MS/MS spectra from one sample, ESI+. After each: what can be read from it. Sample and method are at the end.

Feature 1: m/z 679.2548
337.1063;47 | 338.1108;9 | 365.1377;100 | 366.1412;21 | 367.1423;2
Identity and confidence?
Ranked ion formulas (unconfirmed): C40H39O10+ (score 0.13, explains 95%). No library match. It comes off at 8.7 min.

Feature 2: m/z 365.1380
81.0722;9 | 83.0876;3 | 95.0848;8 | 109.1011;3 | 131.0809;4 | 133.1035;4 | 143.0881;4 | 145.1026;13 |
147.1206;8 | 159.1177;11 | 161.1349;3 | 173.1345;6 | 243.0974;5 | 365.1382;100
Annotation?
Tentatively Di(propylene glycol) dibenzoate, CC(COCC(C)OC(=O)c1ccccc1)OC(=O)c1ccccc1 (C20H22O5, [M+Na]+). Another ion of the same compound would help confirm this. (p = 0.57). It comes off at 8.8 min.
Fragment ions: m/z 83.0876 C6H11+; m/z 109.1011 C8H13+; m/z 145.1026 C11H13+; m/z 159.1177 C12H15+; m/z 173.1345 C13H17+; m/z 243.0974 C13H16NaO3+; m/z 365.1382 C20H22NaO5+ (precursor)

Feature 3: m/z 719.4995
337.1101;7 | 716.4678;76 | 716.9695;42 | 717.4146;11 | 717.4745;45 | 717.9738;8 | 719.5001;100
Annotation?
Tentative composition C36H72NaO12+. It comes off at 8.3 min.

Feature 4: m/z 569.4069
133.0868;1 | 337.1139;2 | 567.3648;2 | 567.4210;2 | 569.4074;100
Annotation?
Tentative composition C30H58NaO8+. Another ion of the same compound would help confirm this. It comes off at 8.6 min.

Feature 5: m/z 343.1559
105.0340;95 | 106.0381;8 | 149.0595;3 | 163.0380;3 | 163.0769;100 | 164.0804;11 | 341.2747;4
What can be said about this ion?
Tentatively Di(propylene glycol) dibenzoate, CC(COCC(C)OC(=O)c1ccccc1)OC(=O)c1ccccc1 (C20H22O5, [M+H]+). (p = 0.61). It comes off at 8.7 min.
Structure candidates for C20H22O5 [M+H]+, most likely first: Di(propylene glycol) dibenzoate, CC(COCC(C)OC(=O)c1ccccc1)OC(=O)c1ccccc1 (0.61); 2-(2-benzoyloxypropoxy)propyl benzoate, CC(COC(=O)c1ccccc1)OCC(C)OC(=O)c1ccccc1 (0.11); 3-(3-benzoyloxypropoxy)propyl benzoate, O=C(OCCCOCCCOC(=O)c1ccccc1)c1ccccc1 (0.10); 2-(1-benzoyloxypropan-2-yloxy)propyl benzoate, CC(COC(=O)c1ccccc1)OC(C)COC(=O)c1ccccc1 (0.09); other (0.09)
Fragment ions: m/z 105.0340 C7H5O+; m/z 163.0769 C10H11O2+

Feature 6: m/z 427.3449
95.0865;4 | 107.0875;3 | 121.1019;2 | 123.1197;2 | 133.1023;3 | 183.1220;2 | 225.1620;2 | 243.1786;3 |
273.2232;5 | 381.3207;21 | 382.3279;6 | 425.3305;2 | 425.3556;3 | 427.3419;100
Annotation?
Small ions: 107.0875 C8H11+, 95.0865 C7H11+. No confident formula. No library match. It comes off at 8.0 min.

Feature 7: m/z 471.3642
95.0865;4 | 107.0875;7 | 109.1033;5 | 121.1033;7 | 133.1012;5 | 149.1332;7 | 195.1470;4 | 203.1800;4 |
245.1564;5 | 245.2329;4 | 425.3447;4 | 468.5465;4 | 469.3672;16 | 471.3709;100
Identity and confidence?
Small ions: 121.1033 C9H13+, 107.0875 C8H11+, 95.0865 C7H11+. No confident formula. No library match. It comes off at 8.5 min.

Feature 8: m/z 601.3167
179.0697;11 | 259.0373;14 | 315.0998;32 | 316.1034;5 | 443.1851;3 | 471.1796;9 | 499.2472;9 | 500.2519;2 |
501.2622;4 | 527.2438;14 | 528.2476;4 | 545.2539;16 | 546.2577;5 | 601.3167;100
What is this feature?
Likely formula C28H51O10P ([M+Na]+, ion C28H51NaO10P+). A better scan would help confirm this. (p = 0.77). It comes off at 8.2 min.
Fragment ions: m/z 471.1796 C20H33NaO9P+; m/z 527.2438 C24H41NaO9P+ (loss of C4H10O); m/z 545.2539 C24H43NaO10P+ (loss of C4H8); m/z 601.3167 C28H51NaO10P+ (precursor)

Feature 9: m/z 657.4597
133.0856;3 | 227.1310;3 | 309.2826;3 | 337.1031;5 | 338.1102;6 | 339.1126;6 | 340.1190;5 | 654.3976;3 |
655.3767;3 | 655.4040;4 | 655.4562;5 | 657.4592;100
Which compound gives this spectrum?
Tentative composition C34H66NaO10+. A better scan would help confirm this. It comes off at 8.5 min.

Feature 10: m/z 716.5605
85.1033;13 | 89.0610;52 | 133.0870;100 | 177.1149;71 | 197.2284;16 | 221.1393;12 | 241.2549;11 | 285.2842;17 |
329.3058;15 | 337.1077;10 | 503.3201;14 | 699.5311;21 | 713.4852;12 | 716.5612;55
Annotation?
Tentative composition C36H78NO12+. (p = 0.87). It comes off at 8.0 min.
Fragment ions: m/z 89.0610 C4H9O2+; m/z 133.0870 C6H13O3+; m/z 197.2284 C14H29+; m/z 221.1393 C10H21O5+; m/z 241.2549 C16H33O+; m/z 329.3058 C20H41O3+; m/z 699.5311 C36H75O12+ (loss of NH3); m/z 716.5612 C36H78NO12+ (precursor)

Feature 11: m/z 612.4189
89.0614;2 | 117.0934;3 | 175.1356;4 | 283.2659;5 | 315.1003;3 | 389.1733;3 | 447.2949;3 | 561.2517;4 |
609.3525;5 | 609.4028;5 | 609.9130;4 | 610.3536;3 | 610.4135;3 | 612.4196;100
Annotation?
Small ions: 89.0614 C4H9O2+. Often a marker: 89.0614 (polyethylene glycol unit); isomers are possible. No confident formula. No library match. It comes off at 8.4 min.

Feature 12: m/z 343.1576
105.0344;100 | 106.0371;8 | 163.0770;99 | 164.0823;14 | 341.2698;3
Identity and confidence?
Tentatively Di(propylene glycol) dibenzoate, CC(COCC(C)OC(=O)c1ccccc1)OC(=O)c1ccccc1 (C20H22O5, [M+H]+). (p = 0.61). It comes off at 8.2 min.
Structure candidates for C20H22O5 [M+H]+, most likely first: Di(propylene glycol) dibenzoate, CC(COCC(C)OC(=O)c1ccccc1)OC(=O)c1ccccc1 (0.61); 2-(2-benzoyloxypropoxy)propyl benzoate, CC(COC(=O)c1ccccc1)OCC(C)OC(=O)c1ccccc1 (0.11); 3-(3-benzoyloxypropoxy)propyl benzoate, O=C(OCCCOCCCOC(=O)c1ccccc1)c1ccccc1 (0.10); 2-(1-benzoyloxypropan-2-yloxy)propyl benzoate, CC(COC(=O)c1ccccc1)OC(C)COC(=O)c1ccccc1 (0.09); other (0.09)
Fragment ions: m/z 105.0344 C7H5O+; m/z 163.0770 C10H11O2+

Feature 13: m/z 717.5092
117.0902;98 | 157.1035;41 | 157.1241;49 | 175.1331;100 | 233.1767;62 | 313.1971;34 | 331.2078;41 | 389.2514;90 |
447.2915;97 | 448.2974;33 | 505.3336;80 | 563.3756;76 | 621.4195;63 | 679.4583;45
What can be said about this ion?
Ranked ion formulas (unconfirmed): C46H69O6+ (score 0.24, explains 87%). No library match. It comes off at 9.2 min.

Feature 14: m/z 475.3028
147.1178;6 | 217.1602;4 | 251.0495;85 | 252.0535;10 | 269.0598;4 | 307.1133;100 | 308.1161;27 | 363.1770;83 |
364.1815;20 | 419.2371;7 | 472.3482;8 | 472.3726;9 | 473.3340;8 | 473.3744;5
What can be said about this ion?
Likely formula C28H43O4P ([M+H]+, ion C28H44O4P+). (p = 0.88). It comes off at 8.1 min.
Structure candidates for C28H43O4P [M+H]+, most likely first: bis(2,4-ditert-butylphenyl) hydrogen phosphate, CC(C)(C)c1ccc(OP(=O)(O)Oc2ccc(C(C)(C)C)cc2C(C)(C)C)c(C(C)(C)C)c1 (0.30); bis(2,6-ditert-butylphenyl) hydrogen phosphate, CC(C)(C)c1cccc(C(C)(C)C)c1OP(=O)(O)Oc1c(C(C)(C)C)cccc1C(C)(C)C (0.07); CC(C)(C)CC(C)(C)c1ccc(OP(=O)(O)Oc2ccc(C(C)(C)CC(C)(C)C)cc2)cc1 (0.04); bis(3,5-ditert-butylphenyl) hydrogen phosphate, CC(C)(C)c1cc(OP(=O)(O)Oc2cc(C(C)(C)C)cc(C(C)(C)C)c2)cc(C(C)(C)C)c1 (0.03); other (0.56)
Fragment ions: m/z 147.1178 C11H15+; m/z 307.1133 C16H20O4P+; m/z 363.1770 C20H28O4P+; m/z 419.2371 C24H36O4P+ (loss of C4H8)

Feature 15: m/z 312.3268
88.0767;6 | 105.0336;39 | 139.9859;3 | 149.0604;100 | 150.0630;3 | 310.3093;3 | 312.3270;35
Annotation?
The ion is C20H42NO+. A better scan would help confirm this. Much of the strong signal is not assigned to this ion. It comes off at 8.9 min.

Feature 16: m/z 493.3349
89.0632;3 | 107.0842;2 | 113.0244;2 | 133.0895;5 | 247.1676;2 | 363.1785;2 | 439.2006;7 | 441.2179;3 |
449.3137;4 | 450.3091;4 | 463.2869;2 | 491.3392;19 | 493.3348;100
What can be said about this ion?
Tentative composition C29H46N2NaO3+. Another ion of the same compound would help confirm this. It comes off at 8.1 min.

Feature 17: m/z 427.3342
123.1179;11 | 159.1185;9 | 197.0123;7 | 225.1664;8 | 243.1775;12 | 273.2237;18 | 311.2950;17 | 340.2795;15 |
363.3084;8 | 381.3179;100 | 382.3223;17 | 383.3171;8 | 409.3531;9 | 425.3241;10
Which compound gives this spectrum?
Small ions: 123.1179 C9H15+. Ranked ion formulas (unconfirmed): C27H43N2O2+ (score 0.12, explains 72%). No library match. It comes off at 8.0 min.

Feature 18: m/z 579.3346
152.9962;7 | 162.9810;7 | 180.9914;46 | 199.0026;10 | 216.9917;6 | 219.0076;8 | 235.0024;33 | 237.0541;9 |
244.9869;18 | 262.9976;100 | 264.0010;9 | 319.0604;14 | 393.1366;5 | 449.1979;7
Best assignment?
Tentative composition C28H52O10P+. A better scan would help confirm this. It comes off at 8.3 min.

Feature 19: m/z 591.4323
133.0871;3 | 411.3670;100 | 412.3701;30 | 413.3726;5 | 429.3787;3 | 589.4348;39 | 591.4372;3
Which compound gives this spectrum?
Likely formula C35H58O7 ([M+H]+, ion C35H59O7+). A better scan would help confirm this. (p = 0.78). It comes off at 8.0 min.
Structure candidates for C35H58O7 [M+H]+, most likely first: CCC(CCC(C)C1CCC2C3C(=O)C=C4CC(OC5OC(CO)C(O)C(O)C5O)CCC4(C)C3CCC12C)C(C)C (0.34); other (0.66)
Fragment ions: m/z 411.3670 C29H47O+

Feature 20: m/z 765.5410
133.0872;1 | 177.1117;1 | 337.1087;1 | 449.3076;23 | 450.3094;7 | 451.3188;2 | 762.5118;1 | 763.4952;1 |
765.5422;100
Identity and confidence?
Tentative composition C42H79NaO8P+. Another ion of the same compound would help confirm this. It comes off at 8.0 min.

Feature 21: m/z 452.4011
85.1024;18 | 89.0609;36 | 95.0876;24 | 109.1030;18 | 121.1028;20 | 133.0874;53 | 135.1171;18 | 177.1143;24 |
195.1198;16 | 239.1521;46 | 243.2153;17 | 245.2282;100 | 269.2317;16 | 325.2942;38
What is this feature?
Small ions: 121.1028 C9H13+, 109.1030 C8H13+, 95.0876 C7H11+, 89.0609 C4H9O2+, 85.1024 C6H13+. Often a marker: 89.0609 (polyethylene glycol unit); isomers are possible. No confident formula. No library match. It comes off at 7.9 min.

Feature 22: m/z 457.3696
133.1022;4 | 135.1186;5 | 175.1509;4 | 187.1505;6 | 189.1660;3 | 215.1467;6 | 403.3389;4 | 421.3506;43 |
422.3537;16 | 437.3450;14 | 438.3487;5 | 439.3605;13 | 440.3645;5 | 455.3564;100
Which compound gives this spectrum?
Losses from the precursor: H2O to 439.3605, 2 H2O to 421.3506. Ranked ion formulas (unconfirmed): C30H49O3+ (score 0.87, explains 84%). If C30H49O3+: fragment formulas: 439.3605 C30H47O2+, 421.3506 C30H45O+, 403.3389 C30H43+, 187.1505 C14H19+, 135.1186 C10H15+. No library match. It comes off at 8.1 min.

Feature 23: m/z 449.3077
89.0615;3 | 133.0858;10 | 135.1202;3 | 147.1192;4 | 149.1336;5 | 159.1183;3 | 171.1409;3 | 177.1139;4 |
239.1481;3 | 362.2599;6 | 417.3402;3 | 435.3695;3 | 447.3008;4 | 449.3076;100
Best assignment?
Tentative composition C28H42NaO3+. Another ion of the same compound would help confirm this. (p = 0.77). It comes off at 8.1 min.
Fragment ions: m/z 149.1336 C11H17+; m/z 159.1183 C12H15+

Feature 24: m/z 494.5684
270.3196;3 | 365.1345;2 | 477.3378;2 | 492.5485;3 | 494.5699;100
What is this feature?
Tentative composition C34H72N+. It comes off at 8.7 min.

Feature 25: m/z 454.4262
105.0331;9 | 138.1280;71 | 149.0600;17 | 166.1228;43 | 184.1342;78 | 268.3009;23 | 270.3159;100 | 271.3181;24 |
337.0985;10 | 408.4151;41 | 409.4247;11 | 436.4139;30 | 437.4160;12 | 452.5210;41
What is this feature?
[M+H]+ of C28H55NO3; a weak lead is 10-(octadecylamino)-10-oxodecanoic acid, CCCCCCCCCCCCCCCCCCNC(=O)CCCCCCCCC(=O)O or something close to it. Likely class: Fatty Acyls. (p = 0.67). It comes off at 9.2 min.
Structure candidates for C28H55NO3 [M+H]+, most likely first: 10-(octadecylamino)-10-oxodecanoic acid, CCCCCCCCCCCCCCCCCCNC(=O)CCCCCCCCC(=O)O (0.67); other (0.33)
Fragment ions: m/z 105.0331 C7H5O+; m/z 138.1280 C9H16N+; m/z 166.1228 C10H16NO+; m/z 184.1342 C10H18NO2+; m/z 268.3009 C18H38N+; m/z 270.3159 C18H40N+; m/z 436.4139 C28H54NO2+ (loss of H2O)

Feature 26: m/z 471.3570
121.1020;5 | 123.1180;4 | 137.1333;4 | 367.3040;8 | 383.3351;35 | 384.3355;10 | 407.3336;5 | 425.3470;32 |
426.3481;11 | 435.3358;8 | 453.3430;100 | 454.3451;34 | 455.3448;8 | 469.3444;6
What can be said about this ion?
Tentative composition C29H47N2O3+. A better scan would help confirm this. (p = 0.87). It comes off at 7.9 min.
Fragment ions: m/z 121.1020 C9H13+; m/z 123.1180 C9H15+; m/z 137.1333 C10H17+; m/z 367.3040 C26H39O+; m/z 383.3351 C27H43O+ (loss of C2H4N2O2); m/z 435.3358 C29H43N2O+ (loss of 2 H2O); m/z 453.3430 C29H45N2O2+ (loss of H2O)

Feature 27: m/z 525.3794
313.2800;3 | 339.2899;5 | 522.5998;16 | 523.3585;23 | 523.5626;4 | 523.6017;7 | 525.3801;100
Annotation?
Tentative composition C28H54NaO7+. A better scan would help confirm this. It comes off at 8.6 min.

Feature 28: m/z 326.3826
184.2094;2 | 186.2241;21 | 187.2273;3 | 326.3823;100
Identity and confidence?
[M]+ of C22H48N; a weak lead is Didecyl-dimethylammonium, CCCCCCCCCC[N+](C)(C)CCCCCCCCCC or something close to it. A better scan would help confirm this. (p = 0.66). It comes off at 7.9 min.
Structure candidates for C22H48N [M]+, most likely first: Didecyl-dimethylammonium, CCCCCCCCCC[N+](C)(C)CCCCCCCCCC (0.66); other (0.34)
Fragment ions: m/z 186.2241 C12H28N+; m/z 326.3823 C22H48N+ (precursor)

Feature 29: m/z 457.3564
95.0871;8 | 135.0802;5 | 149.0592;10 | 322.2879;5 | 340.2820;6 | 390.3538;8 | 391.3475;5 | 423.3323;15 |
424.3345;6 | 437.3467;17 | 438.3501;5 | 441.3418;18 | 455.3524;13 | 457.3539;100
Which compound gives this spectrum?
Tentative composition C30H47O3+. The selected precursor is its M+2 isotope peak. (p = 0.67). It comes off at 8.2 min.

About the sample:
Source: Homo sapiens
Acquired on: maXis
Preparation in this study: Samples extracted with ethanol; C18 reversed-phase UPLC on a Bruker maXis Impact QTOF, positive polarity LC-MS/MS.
Sample: clinical group: healthy late preterm infant; method: C18 RP-UPLC maXis Impact positive mode; material: oral cavity swab
MassIVE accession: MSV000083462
